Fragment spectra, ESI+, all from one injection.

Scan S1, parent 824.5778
major (> 30 %): 146.982, 639.478 [C37H68O6P+], 641.505, 643.519, 645.477, 765.503 [C43H74O9P+], 767.505, 769.469, 824.585 [C46H83NO9P+ precursor]
moderate (10–30 %): 184.072 [C5H15NO4P+], 623.492, 644.535, 763.485, 768.532
Assignment: Ion formula probably C46H83NO9P+. A better scan would help confirm this. Estimated probability 0.75. RT 11.1 min.

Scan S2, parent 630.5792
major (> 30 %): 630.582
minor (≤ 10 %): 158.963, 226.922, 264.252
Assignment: Ion formula probably C39H77NNaO3+. A better scan would help confirm this. RT 11.0 min.

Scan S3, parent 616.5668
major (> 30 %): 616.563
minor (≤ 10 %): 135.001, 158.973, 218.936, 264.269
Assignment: Ion formula probably C40H74NO3+. A better scan would help confirm this. RT 10.6 min.

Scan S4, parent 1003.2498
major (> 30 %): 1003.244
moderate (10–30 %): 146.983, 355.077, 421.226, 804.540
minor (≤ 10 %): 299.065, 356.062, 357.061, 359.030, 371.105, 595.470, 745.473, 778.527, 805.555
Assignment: Likely siloxane background ion. A better scan would help confirm this. Estimated probability 0.93. RT 10.2 min.

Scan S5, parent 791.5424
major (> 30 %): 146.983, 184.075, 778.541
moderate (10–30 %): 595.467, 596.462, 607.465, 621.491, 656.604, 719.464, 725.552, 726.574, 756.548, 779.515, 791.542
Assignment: Ion formula probably C45H77NO8P+. The selected precursor is its M+1 isotope peak. Estimated probability 0.50. RT 10.9 min.

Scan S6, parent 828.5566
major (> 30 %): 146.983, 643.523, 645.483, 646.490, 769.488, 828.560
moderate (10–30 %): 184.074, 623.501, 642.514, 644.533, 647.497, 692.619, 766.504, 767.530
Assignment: Ion formula probably C46H80NNaO8P+. A better scan would help confirm this. Estimated probability 0.82. RT 11.0 min.

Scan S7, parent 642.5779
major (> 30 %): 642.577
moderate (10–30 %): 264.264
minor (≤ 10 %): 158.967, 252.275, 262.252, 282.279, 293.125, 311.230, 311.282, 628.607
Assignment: Ion formula probably C42H76NO3+. RT 10.7 min.

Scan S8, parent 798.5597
major (> 30 %): 146.983 [C4H4O4P+], 184.074
moderate (10–30 %): 100.115, 198.092 [C13H12NO+], 615.492 [C39H68O3P+], 619.458, 739.480, 798.567 [C44H81NO9P+ precursor]
minor (≤ 10 %): 614.490, 621.502 [C38H70O4P+], 737.448, 740.485, 743.470, 796.584
Assignment: C44H81NO9P+; most likely C44H80NO9P as [M+H]+. No structure assigned. Estimated probability 0.76. RT 11.2 min.

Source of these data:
Source given for the study: animalia
Acquired on: maXis
Preparation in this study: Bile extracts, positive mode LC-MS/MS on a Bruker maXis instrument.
Material: bile
Method: positive mode LC-MS/MS, maXis
Study: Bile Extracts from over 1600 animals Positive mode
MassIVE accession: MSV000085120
